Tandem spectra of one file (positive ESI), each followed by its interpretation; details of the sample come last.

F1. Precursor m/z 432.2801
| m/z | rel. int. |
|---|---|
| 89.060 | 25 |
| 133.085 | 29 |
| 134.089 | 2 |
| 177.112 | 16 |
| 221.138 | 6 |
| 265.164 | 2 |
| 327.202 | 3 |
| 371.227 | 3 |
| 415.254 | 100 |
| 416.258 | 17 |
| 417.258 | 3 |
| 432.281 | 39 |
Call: Likely Nonaethylene glycol, OCCOCCOCCOCCOCCOCCOCCOCCOCCO (C18H38O10, [M+NH4]+). Likely class: Organooxygen compounds. Estimated probability 0.87. Retention time: 2.6 min.
Structure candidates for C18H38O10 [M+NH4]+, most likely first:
Nonaethylene glycol, OCCOCCOCCOCCOCCOCCOCCOCCOCCO (87%)
none of these (13%)
Annotated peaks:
432.281 = precursor
415.254 = C18H39O10+ (NH3 lost)
221.138 = C10H21O5+ from *CCOCCOCCOCCOCCO
89.060 = C4H9O2+ from *CCOCCO

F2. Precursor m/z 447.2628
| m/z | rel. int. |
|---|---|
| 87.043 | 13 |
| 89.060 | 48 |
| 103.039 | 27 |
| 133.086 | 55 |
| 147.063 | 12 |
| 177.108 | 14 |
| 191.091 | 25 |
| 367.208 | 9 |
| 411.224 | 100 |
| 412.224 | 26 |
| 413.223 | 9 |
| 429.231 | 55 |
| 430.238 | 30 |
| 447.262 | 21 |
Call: Mass differences fit H2O + NH3 to 412.224. By mass alone: 103.039 C4H7O3+, 89.060 C4H9O2+, 87.043 C4H7O2+. Retention time: 2.6 min.

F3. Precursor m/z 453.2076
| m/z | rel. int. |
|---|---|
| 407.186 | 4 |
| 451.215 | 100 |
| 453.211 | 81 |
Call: Tentative composition C18H38KO10+. This ion alone may not settle the call. Retention time: 2.6 min.

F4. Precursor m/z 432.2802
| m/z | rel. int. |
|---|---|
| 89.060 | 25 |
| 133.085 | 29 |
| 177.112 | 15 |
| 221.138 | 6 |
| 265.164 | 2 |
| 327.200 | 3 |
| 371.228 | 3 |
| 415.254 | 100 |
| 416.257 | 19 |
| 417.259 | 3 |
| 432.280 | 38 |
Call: Likely Nonaethylene glycol, OCCOCCOCCOCCOCCOCCOCCOCCOCCO (C18H38O10, [M+NH4]+). Likely class: Organooxygen compounds. Estimated probability 0.87. Retention time: 2.6 min.
Structure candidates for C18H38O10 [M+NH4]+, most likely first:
Nonaethylene glycol, OCCOCCOCCOCCOCCOCCOCCOCCOCCO (87%)
none of these (13%)
Annotated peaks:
432.280 = precursor
415.254 = C18H39O10+ (NH3 lost)
221.138 = C10H21O5+ from *CCOCCOCCOCCOCCO
89.060 = C4H9O2+ from *CCOCCO

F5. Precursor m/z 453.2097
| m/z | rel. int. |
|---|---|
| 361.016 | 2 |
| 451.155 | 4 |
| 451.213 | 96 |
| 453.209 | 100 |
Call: Composition C18H38KO10+; not identified further. This ion alone may not settle the call. Retention time: 2.6 min.

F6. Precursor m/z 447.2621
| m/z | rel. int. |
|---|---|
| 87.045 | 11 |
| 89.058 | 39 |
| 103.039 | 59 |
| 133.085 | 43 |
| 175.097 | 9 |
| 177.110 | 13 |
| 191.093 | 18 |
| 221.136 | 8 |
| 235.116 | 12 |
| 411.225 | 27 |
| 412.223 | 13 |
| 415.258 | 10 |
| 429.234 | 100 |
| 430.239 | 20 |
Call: Mass differences fit H2O + NH3 to 412.223. By mass alone: 103.039 C4H7O3+. Retention time: 2.6 min.

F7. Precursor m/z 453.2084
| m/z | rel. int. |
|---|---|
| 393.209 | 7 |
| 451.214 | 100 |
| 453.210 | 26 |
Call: Tentative composition C18H38KO10+. This ion alone may not settle the call. Some main peaks are unassigned, so the spectrum may be mixed. Retention time: 2.6 min.

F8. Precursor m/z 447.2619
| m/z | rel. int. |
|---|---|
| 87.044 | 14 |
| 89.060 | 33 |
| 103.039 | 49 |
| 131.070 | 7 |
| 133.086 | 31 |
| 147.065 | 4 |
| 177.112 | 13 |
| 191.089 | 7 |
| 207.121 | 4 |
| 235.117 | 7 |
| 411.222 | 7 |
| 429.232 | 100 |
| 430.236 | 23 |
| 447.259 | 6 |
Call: By mass alone: 103.039 C4H7O3+, 89.060 C4H9O2+, 87.044 C4H7O2+. Retention time: 2.6 min.

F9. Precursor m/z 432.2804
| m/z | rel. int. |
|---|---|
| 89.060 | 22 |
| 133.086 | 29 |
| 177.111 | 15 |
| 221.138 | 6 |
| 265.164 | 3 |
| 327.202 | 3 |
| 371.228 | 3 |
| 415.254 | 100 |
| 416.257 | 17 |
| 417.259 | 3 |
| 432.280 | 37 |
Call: Likely Nonaethylene glycol, OCCOCCOCCOCCOCCOCCOCCOCCOCCO (C18H38O10, [M+NH4]+). Estimated probability 0.87. Retention time: 2.6 min.
Structure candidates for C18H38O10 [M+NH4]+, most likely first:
Nonaethylene glycol, OCCOCCOCCOCCOCCOCCOCCOCCOCCO (87%)
none of these (13%)
Annotated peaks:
432.280 = precursor
415.254 = C18H39O10+ (NH3 lost)
221.138 = C10H21O5+ from *CCOCCOCCOCCOCCO
89.060 = C4H9O2+ from *CCOCCO

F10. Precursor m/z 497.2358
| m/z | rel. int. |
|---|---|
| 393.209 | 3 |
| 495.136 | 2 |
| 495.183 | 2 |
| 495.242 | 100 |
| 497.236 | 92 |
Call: Composition C20H42KO11+; not identified further. This ion alone may not settle the call. Retention time: 2.7 min.

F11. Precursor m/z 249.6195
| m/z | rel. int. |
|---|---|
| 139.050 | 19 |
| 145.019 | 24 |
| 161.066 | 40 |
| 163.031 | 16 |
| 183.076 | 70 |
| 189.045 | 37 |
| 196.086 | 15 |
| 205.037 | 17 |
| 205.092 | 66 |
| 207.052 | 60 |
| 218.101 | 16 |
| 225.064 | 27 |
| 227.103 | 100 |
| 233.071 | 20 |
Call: No annotation. Retention time: 2.7 min.

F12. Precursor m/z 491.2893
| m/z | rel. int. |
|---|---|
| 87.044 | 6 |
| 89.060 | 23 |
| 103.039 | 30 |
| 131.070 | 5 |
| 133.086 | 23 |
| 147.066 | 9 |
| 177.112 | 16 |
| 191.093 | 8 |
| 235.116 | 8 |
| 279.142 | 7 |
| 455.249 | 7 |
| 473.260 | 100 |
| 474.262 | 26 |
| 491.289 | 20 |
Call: Tentative composition C28H44O5P+. This spectrum alone may not be enough to confirm it. Retention time: 2.7 min.

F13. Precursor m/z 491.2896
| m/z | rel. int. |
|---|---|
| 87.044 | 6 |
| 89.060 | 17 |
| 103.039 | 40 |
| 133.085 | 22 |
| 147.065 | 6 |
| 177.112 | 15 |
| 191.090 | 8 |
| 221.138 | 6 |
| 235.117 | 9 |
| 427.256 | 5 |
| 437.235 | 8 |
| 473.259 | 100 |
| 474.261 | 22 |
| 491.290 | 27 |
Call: Tentative composition C28H44O5P+. This spectrum alone may not be enough to confirm it. Retention time: 2.7 min.

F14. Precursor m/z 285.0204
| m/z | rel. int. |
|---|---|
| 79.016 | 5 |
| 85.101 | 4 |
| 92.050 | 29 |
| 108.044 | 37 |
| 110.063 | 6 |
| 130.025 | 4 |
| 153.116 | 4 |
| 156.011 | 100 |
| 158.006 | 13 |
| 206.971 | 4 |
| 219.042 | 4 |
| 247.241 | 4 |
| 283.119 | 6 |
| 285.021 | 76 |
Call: Likely Sulfachloropyridazine, Nc1ccc(S(=O)(=O)Nc2ccc(Cl)nn2)cc1 (C10H9ClN4O2S, [M+H]+). Estimated probability 0.88. Retention time: 2.7 min.
Structure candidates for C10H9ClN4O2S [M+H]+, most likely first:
Sulfachloropyridazine, Nc1ccc(S(=O)(=O)Nc2ccc(Cl)nn2)cc1 (88%)
Sulfaclozine, Nc1ccc(S(=O)(=O)Nc2cncc(Cl)n2)cc1 (4%)
none of these (8%)
Annotated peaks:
285.021 = precursor
156.011 = C6H6NO2S+ from *S(=O)(=O)c1ccc(N)cc1
108.044 = C6H6NO+
92.050 = C6H6N+ from *c1ccc(N)cc1

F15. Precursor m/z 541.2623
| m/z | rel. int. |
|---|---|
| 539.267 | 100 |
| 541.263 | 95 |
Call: Tentative composition C22H46KO12+. This ion alone may not settle the call. Retention time: 2.8 min.

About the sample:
Sample origin: Homo sapiens
Instrument: maXis
Study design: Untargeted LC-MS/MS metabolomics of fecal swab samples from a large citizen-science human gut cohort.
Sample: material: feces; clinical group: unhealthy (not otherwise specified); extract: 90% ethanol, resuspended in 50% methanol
Study: AmericanGut3K dataset
Keywords: Fecal
